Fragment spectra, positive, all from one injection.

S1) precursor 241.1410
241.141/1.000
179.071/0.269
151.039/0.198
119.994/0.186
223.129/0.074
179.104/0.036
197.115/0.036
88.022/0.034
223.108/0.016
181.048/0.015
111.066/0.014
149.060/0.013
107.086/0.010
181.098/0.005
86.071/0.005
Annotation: Neutral losses: H2O to 223.129. Fragments with one fitting formula: 111.066 C4H7N4+. RT = 130 s

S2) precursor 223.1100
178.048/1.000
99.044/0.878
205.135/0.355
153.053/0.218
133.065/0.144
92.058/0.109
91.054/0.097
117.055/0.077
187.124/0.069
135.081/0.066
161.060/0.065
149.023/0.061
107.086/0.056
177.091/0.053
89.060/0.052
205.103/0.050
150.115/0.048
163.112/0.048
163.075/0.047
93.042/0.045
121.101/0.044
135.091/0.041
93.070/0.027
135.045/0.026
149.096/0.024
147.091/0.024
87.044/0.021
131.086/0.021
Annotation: Fragments with one fitting formula: 135.081 C9H11O+, 117.055 C5H9O3+, 107.086 C8H11+, 91.054 C7H7+, 89.060 C4H9O2+. RT = 142 s

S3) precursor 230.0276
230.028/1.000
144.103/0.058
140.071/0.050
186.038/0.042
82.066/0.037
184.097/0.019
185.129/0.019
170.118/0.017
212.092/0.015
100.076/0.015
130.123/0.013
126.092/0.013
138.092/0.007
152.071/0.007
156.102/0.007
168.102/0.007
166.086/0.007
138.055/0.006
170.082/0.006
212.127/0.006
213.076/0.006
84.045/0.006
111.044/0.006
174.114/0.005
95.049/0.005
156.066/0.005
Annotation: Neutral losses: CO2 to 186.038. RT = 155 s

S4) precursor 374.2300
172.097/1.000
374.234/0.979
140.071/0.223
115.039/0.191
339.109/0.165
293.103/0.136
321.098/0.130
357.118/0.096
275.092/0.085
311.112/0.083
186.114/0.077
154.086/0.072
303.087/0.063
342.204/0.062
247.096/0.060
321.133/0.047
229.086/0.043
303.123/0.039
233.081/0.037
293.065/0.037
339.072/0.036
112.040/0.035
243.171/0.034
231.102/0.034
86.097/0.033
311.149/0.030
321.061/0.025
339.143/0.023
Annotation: Fragments with one fitting formula: 172.097 C8H14NO3+, 154.086 C8H12NO2+, 140.071 C7H10NO2+, 115.039 C5H7O3+. RT = 158 s

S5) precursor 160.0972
128.071/1.000 C6H10NO2+ (loss of CH4O)
100.076/0.184 C5H10NO+ (loss of C2H4O2)
115.039/0.104 C5H7O3+ (loss of C2H7N)
87.044/0.017
160.097/0.012 precursor
Annotation: Ion C7H14NO3+, likely [M+H]+ of C7H13NO3; structure open. RT = 159 s

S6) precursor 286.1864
87.044/1.000 C4H7O2+ (loss of C7H21NO5)
219.123/0.250 C10H19O5+ (loss of CH9NO2)
131.071/0.188 C6H11O3+ (loss of C5H17NO4)
237.134/0.057 C10H21O6+ (loss of CH7NO)
89.060/0.010
Annotation: Ion C11H28NO7+, likely [M+NH4]+ of C11H24O7; structure open. RT = 159 s.
Ranked candidates for C11H24O7 [M+NH4]+: COC(O)COCCOCCOCCOCCO: 0.15; other: 0.85

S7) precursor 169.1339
169.134/1.000 precursor
141.055/0.121
89.071/0.111 C3H9N2O+ (loss of C6H8)
151.076/0.064
81.070/0.058 C6H9+ (loss of C3H8N2O)
98.097/0.044 C6H12N+ (loss of C3H5NO)
156.066/0.042
109.065/0.042 C7H9O+ (loss of C2H8N2)
123.081/0.028 C8H11O+ (loss of CH6N2)
101.071/0.025 C4H9N2O+ (loss of C5H8)
105.070/0.022 C8H9+ (loss of CH8N2O)
95.049/0.022 C6H7O+ (loss of C3H10N2)
95.086/0.021 C7H11+ (loss of C2H6N2O)
123.045/0.018
133.065/0.018
109.029/0.017
137.024/0.015
138.055/0.014
154.045/0.013
79.055/0.013 C6H7+ (loss of C3H10N2O)
111.044/0.012
151.039/0.011
126.031/0.009
123.117/0.009
81.034/0.009 C5H5O+ (loss of C4H12N2)
127.075/0.007
141.092/0.007
86.956/0.007
Annotation: Tentative composition C9H17N2O+. RT = 160 s

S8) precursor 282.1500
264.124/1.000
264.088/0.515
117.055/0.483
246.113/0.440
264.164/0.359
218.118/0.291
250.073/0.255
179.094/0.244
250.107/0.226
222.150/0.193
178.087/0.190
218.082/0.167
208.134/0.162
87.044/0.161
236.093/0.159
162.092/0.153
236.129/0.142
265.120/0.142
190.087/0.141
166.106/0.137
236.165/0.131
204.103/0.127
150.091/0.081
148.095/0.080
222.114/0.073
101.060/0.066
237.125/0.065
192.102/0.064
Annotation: Neutral losses: C6H6 to 204.103. Fragments with one fitting formula: 150.091 C9H12NO+, 117.055 C5H9O3+, 101.060 C5H9O2+, 87.044 C4H7O2+. RT = 176 s

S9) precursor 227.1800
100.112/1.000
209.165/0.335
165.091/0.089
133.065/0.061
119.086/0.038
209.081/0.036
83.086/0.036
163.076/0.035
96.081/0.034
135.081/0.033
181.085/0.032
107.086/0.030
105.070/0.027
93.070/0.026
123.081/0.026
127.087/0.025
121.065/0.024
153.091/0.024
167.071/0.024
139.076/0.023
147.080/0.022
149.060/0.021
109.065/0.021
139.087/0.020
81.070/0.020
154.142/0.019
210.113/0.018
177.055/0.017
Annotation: Unknown. RT = 188 s

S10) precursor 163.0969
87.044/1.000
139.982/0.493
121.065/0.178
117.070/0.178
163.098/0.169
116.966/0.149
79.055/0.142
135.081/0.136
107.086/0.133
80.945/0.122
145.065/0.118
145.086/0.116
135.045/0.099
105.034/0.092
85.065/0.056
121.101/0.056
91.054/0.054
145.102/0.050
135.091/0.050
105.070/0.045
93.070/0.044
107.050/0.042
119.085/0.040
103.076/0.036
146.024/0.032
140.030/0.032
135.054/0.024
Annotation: Neutral losses: H2O to 145.086. Fragments with one fitting formula: 145.086 C7H13O3+, 87.044 C4H7O2+, 85.065 C5H9O+. RT = 192 s

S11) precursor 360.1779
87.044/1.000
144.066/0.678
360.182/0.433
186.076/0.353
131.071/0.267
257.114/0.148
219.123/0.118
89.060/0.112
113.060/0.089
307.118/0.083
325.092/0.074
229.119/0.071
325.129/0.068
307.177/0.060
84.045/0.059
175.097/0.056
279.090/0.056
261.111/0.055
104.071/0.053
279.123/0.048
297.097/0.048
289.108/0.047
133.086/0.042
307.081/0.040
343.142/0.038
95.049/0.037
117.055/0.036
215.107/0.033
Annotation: Fragments with one fitting formula: 144.066 C6H10NO3+, 131.071 C6H11O3+, 113.060 C6H9O2+, 104.071 C4H10NO2+, 89.060 C4H9O2+, 87.044 C4H7O2+, 84.045 C4H6NO+. RT = 193 s

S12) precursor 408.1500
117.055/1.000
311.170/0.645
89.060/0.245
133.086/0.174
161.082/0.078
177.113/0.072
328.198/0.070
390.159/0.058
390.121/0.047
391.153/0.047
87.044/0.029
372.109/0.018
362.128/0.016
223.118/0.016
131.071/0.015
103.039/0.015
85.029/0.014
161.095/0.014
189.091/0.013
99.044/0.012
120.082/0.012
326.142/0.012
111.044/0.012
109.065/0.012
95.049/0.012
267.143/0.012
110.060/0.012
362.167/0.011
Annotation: Fragments with one fitting formula: 133.086 C6H13O3+, 117.055 C5H9O3+, 89.060 C4H9O2+. Commonly read as 133.086 (polyethylene glycol unit), 89.060 (polyethylene glycol unit), though other structures fit. RT = 198 s

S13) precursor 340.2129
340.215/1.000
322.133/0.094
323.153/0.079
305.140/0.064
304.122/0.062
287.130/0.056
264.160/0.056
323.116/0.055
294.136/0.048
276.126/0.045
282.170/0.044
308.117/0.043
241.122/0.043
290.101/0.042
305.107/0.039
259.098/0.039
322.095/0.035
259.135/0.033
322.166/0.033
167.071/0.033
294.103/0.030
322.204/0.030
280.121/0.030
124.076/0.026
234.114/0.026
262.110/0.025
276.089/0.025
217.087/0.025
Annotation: No annotation. RT = 204 s

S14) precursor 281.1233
117.055/1.000 C5H9O3+ (loss of C6H12O5)
103.039/0.169 C4H7O3+ (loss of C7H14O5)
103.076/0.166 C5H11O2+ (loss of C6H10O6)
161.081/0.035
263.140/0.028
87.044/0.025
264.124/0.024
167.082/0.023
249.123/0.022
99.044/0.019
124.076/0.018
89.060/0.015
176.071/0.014
161.096/0.013
193.086/0.013
249.088/0.012
136.076/0.012
147.066/0.011
189.092/0.011
113.060/0.011
263.095/0.011
175.076/0.011
175.112/0.011
119.086/0.010
133.065/0.010
Annotation: Tentatively COC(=O)COCCOCCOCCOCC(=O)O (C11H20O8, [M+H]+). Likely class: Carboxylic acids and derivatives. RT = 207 s.
Ranked candidates for C11H20O8 [M+H]+: COC(=O)COCCOCCOCCOCC(=O)O: 0.51; other: 0.49

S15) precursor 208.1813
208.181/1.000 precursor
126.103/0.394 C6H12N3+ (loss of C6H10)
84.960/0.078
83.086/0.051 C6H11+ (loss of C6H11N3)
190.123/0.038
143.997/0.026
190.086/0.026
125.986/0.017
176.071/0.013
82.065/0.011
148.112/0.010
102.971/0.009
176.107/0.008
162.092/0.007
138.128/0.007
164.071/0.006
149.060/0.005
101.060/0.005
Annotation: Tentative composition C12H22N3+. RT = 214 s

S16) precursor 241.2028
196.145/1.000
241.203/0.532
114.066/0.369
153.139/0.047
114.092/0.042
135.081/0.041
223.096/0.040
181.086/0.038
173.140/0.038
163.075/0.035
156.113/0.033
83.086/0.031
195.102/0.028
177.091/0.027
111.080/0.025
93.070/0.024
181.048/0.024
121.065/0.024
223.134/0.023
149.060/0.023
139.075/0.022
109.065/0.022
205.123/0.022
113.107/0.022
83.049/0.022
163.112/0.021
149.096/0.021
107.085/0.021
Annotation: Neutral losses: C2H7N to 196.145. Fragments with one fitting formula: 114.066 C4H8N3O+. Candidate ion formulas, none certain: C12H25N4O+, score 0.38. RT = 218 s

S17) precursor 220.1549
104.071/1.000 C4H10NO2+ (loss of C6H12O2)
86.060/0.161 C4H8NO+ (loss of C6H14O3)
188.107/0.142
202.123/0.138
220.154/0.125 precursor
175.087/0.122
122.081/0.120 C4H12NO3+ (loss of C6H10O)
202.144/0.107 C10H20NO3+ (loss of H2O)
174.128/0.058
202.087/0.048
99.081/0.041 C6H11O+ (loss of C4H11NO3)
192.102/0.019
111.044/0.017
157.086/0.016
87.044/0.014
160.075/0.014
174.091/0.013
143.071/0.012
167.106/0.012
160.113/0.011
178.124/0.010
Annotation: Ion C10H22NO4+, likely [M+H]+ of C10H21NO4; structure open. RT = 227 s.
Ranked candidates for C10H21NO4 [M+H]+: N-[1,3-dihydroxy-2-(hydroxymethyl)propan-2-yl]hexanamide, CCCCCC(=O)NC(CO)(CO)CO: 0.10; [bis(2-hydroxyethyl)amino] hexanoate, CCCCCC(=O)ON(CCO)CCO: 0.04; other: 0.86

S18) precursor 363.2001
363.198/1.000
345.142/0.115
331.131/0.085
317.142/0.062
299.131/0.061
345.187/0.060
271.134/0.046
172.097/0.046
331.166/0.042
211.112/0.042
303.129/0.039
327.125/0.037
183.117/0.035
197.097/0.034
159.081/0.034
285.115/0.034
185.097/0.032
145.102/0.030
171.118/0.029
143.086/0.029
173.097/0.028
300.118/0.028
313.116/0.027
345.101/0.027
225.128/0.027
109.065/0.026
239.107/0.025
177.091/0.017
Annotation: Tentative composition C15H32NaO8+. This ion alone may not settle the call. RT = 238 s

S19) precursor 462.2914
87.044/1.000 C4H7O2+
89.060/0.355 C4H9O2+
133.086/0.249 C6H13O3+
131.070/0.200 C6H11O3+
103.039/0.138 C4H7O3+
113.060/0.133 C6H9O2+
95.049/0.114 C6H7O+
409.148/0.107
430.159/0.103
381.118/0.090
363.143/0.090
447.348/0.082
427.162/0.078
175.097/0.076 C8H15O4+
317.102/0.074
391.139/0.073
349.130/0.069
83.049/0.069 C5H7O+
217.087/0.066 C13H13O3+
335.115/0.065
233.080/0.061 C13H13O4+
345.133/0.060
381.158/0.059
409.106/0.055
331.117/0.040
153.055/0.039
219.122/0.039
101.060/0.038
Annotation: Tentative composition C19H44NO11+. RT = 239 s.
Ranked candidates for C19H40O11 [M+NH4]+: COC(O)COCCOCCOCCOCCOCCOCCOCCOCCO: 0.18; OCCOCCOCCOCCOCCOCCOCCOCCOCCOCO: 0.05; other: 0.77

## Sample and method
Source given for the study: environmental samples
Mass spectrometer: Q Exactive
Preparation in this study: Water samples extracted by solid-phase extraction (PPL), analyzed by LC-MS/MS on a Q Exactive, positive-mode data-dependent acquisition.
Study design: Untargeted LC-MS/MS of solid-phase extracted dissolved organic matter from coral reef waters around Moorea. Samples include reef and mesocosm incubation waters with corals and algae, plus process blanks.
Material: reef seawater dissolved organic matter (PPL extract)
Setting: coral reef, Moorea
Extract: solid-phase extraction (PPL)
Study: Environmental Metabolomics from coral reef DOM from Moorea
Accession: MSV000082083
